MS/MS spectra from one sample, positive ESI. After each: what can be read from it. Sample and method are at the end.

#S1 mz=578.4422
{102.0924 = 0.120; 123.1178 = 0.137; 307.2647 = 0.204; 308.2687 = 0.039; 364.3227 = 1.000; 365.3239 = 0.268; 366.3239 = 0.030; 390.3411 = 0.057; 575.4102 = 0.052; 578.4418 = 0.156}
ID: Ion formula probably C34H60NO6+. Retention 5.4 min.

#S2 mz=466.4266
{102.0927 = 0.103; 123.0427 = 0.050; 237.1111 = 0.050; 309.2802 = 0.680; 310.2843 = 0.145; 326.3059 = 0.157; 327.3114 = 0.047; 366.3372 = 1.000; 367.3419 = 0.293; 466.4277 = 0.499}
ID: Candidate ion formulas, none certain: C29H56NO3+ 0.71. The first would be C29H55NO3 as [M+H]+. Small ions: 102.0927 C5H12NO+. Retention 5.3 min.

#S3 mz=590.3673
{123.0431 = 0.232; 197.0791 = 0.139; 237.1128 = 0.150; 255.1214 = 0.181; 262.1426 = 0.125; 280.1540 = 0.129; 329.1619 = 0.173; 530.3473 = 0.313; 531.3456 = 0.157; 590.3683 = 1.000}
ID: Losses from the precursor: C2H4O2 to 530.3473. Retention 6.2 min.

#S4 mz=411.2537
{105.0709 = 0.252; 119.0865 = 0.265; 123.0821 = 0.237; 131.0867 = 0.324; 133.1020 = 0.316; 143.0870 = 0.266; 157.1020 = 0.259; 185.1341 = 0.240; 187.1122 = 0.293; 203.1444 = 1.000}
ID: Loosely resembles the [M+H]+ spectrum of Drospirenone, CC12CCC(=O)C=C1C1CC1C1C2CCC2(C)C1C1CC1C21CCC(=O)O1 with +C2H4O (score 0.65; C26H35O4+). Small ions: 157.1020 C12H13+, 143.0870 C11H11+, 133.1020 C10H13+, 131.0867 C10H11+, 123.0821 C8H11O+, 119.0865 C9H11+, 105.0709 C8H9+. Retention 5.2 min.

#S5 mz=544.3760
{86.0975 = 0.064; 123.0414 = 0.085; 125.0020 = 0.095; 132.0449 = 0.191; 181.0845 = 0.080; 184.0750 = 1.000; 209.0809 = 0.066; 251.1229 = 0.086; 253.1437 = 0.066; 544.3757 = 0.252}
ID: Candidate ion formulas, none certain: C27H56NNaO6P+ 0.34. Small ions: 86.0975 C5H12N+. Retention 5.2 min.

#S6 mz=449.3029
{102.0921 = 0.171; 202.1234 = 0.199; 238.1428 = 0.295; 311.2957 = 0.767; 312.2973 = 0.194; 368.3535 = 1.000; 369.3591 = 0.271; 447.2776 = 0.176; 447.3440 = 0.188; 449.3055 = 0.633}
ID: Ion formula probably C28H42NaO3+. Another ion of the same compound would help confirm this. Much of the strong signal is not assigned to this ion. Retention 5.8 min.

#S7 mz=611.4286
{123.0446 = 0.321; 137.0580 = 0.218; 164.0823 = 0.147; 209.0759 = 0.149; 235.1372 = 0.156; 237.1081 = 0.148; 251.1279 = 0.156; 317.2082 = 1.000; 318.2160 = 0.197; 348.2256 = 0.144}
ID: The ion is C36H60NaO6+. Another ion of the same compound would help confirm this. Retention 5.3 min.

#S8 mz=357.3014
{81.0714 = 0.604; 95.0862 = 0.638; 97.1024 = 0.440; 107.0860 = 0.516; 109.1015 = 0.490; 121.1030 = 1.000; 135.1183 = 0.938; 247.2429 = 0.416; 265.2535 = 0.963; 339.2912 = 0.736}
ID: Peaks explained: 265.2535 C18H33O+, 121.1030 C9H13+. C21H41O4+; most likely C21H40O4 as [M+H]+. No structure assigned. Class: Glycerolipids. Retention 6.1 min.

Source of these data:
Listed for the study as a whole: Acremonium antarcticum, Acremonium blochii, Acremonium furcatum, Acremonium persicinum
Acquired on: impact HD
Preparation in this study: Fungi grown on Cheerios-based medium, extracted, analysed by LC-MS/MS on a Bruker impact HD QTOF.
Method: LC-MS/MS, Bruker impact HD
Medium: Cheerios-based medium
Title: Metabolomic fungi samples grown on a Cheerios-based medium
